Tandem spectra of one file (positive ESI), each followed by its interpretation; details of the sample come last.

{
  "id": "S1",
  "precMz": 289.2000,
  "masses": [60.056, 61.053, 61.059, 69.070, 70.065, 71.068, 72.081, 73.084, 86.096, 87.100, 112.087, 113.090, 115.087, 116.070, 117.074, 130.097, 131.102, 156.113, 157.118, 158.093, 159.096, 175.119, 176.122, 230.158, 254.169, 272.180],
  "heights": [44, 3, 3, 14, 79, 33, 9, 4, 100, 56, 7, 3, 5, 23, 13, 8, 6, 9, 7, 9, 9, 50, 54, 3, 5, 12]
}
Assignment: Small ions: 158.093 C6H12N3O2+, 156.113 C7H14N3O+, 130.097 C5H12N3O+, 112.087 C5H10N3+, 86.096 C5H12N+, 72.081 C4H10N+, 70.065 C4H8N+, 69.070 C5H9+. Often a marker: 86.096 (leucine or isoleucine immonium), 70.065 (proline immonium); isomers are possible. No confident formula. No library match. The spectrum may be mixed. RT 11.2 min. Collision energy 50.

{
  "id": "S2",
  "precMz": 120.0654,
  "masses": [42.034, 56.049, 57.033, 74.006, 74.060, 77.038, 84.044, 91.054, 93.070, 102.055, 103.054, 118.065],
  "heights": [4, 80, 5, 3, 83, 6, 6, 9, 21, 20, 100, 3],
  "ion": ["", "C3H6N+", "C3H5O+", "", "C3H8NO+", "", "C4H6NO+", "", "", "C4H8NO2+", "", ""]
}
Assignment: Composition C4H10NO3+; not identified further. Class: Carboxylic acids and derivatives. RT 11.2 min. Collision energy 50.

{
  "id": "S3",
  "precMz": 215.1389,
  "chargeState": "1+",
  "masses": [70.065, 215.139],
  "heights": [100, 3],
  "ion": ["C4H8N+", "C10H19N2O3+ (precursor)"]
}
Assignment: Likely H-Pro-Val-OH, CC(C)C(NC(=O)C1CCCN1)C(=O)O or a close isomer (C10H18N2O3, [M+H]+). Class: Carboxylic acids and derivatives. RT 11.2 min. Collision energy 50.
Ranked candidates for C10H18N2O3 [M+H]+: H-Pro-Val-OH, CC(C)C(NC(=O)C1CCCN1)C(=O)O, p=0.78; not listed, p=0.22

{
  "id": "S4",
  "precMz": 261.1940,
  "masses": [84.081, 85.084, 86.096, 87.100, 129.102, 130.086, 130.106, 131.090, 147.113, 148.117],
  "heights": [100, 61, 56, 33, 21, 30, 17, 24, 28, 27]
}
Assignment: Small ions: 147.113 C6H15N2O2+, 130.086 C6H12NO2+, 129.102 C6H13N2O+, 86.096 C5H12N+, 84.081 C5H10N+. Often a marker: 86.096 (leucine or isoleucine immonium), 84.081 (lysine or pipecolate immonium); isomers are possible. No confident formula. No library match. The spectrum may be mixed. RT 11.2 min. Collision energy 50.

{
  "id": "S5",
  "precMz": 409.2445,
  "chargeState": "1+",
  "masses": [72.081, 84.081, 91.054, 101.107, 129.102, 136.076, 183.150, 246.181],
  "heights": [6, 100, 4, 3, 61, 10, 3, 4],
  "ion": ["C4H10N+", "C5H10N+", "", "", "C6H13N2O+", "C8H10NO+", "", ""]
}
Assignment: Tentatively Lys-Val-Tyr, CC(C)C(NC(=O)C(N)CCCCN)C(=O)NC(Cc1ccc(O)cc1)C(=O)O or a related isomer (C20H32N4O5, [M+H]+). RT 11.2 min. Collision energy 50.
Ranked candidates for C20H32N4O5 [M+H]+: Lys-Val-Tyr, CC(C)C(NC(=O)C(N)CCCCN)C(=O)NC(Cc1ccc(O)cc1)C(=O)O, p=0.69; not listed, p=0.31

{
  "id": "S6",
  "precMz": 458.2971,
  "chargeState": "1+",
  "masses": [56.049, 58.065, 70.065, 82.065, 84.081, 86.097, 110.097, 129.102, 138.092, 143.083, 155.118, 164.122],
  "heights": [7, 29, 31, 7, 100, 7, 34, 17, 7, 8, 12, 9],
  "ion": ["C3H6N+", "C3H8N+", "C4H8N+", "C5H8N+", "C5H10N+", "C5H12N+", "C7H12N+", "C6H13N2O+", "C8H12NO+", "", "C8H15N2O+", ""]
}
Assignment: Best ion formula, uncertain: C21H40N5O6+. This spectrum alone may not be enough to confirm it. RT 11.2 min. Collision energy 50.

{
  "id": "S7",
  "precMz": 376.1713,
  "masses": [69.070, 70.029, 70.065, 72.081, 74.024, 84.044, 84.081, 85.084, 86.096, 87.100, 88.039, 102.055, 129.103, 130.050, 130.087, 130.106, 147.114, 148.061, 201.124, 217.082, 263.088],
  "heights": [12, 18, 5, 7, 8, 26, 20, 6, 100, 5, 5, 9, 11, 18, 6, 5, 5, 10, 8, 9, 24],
  "ion": ["C5H9+", "C3H4NO+", "C4H8N+", "C4H10N+", "C2H4NO2+", "C4H6NO+", "C5H10N+", "", "C5H12N+", "", "C3H6NO2+", "C4H8NO2+", "C6H13N2O+", "C5H8NO3+", "C6H12NO2+", "", "C6H15N2O2+", "C5H10NO4+", "C9H17N2O3+", "C8H13N2O5+", "C9H15N2O7+"]
}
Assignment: Likely formula C15H25N3O8 ([M+H]+, ion C15H26N3O8+). RT 11.2 min. Collision energy 50.
Ranked candidates for C15H25N3O8 [M+H]+: Leu-Asp-Glu, CC(C)CC(N)C(=O)NC(CC(=O)O)C(=O)NC(CCC(=O)O)C(=O)O, p=0.13; Ile-Asp-Glu, CCC(C)C(N)C(=O)NC(CC(=O)O)C(=O)NC(CCC(=O)O)C(=O)O, p=0.08; not listed, p=0.79

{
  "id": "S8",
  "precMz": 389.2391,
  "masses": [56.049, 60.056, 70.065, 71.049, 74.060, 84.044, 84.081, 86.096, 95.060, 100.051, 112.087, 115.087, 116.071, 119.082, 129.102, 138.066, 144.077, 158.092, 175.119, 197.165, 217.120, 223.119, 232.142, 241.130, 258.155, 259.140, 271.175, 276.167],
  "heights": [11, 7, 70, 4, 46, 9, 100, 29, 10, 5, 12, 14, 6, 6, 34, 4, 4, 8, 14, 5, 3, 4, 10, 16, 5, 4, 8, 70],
  "ion": ["C3H6N+", "", "C4H8N+", "C4H7O+", "C3H8NO+", "C4H6NO+", "C5H10N+", "C5H12N+", "C5H7N2+", "C3H6N3O+", "C5H10N3+", "C5H11N2O+", "C5H10NO2+", "C4H11N2O2+", "C6H13N2O+", "", "", "C6H12N3O2+", "C6H15N4O2+", "C11H21N2O+", "", "", "", "C10H17N4O3+", "", "C10H19N4O4+", "", ""]
}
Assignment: Likely formula C17H32N4O6 ([M+H]+, ion C17H33N4O6+). This scan alone may not settle the call. The spectrum may be mixed. RT 11.2 min. Collision energy 50.
Ranked candidates for C17H32N4O6 [M+H]+: Lys-Ile-Glu, CCC(C)C(NC(=O)C(N)CCCCN)C(=O)NC(CCC(=O)O)C(=O)O, p=0.27; Lys-Leu-Glu, CC(C)CC(NC(=O)C(N)CCCCN)C(=O)NC(CCC(=O)O)C(=O)O, p=0.10; not listed, p=0.63

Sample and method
Species: Escherichia coli
MS platform: Thermo Orbitrap Exploris 240
Material: culture supernatant
Time: 2 h
Strain: clinical isolate
Dose: 4x MIC
Data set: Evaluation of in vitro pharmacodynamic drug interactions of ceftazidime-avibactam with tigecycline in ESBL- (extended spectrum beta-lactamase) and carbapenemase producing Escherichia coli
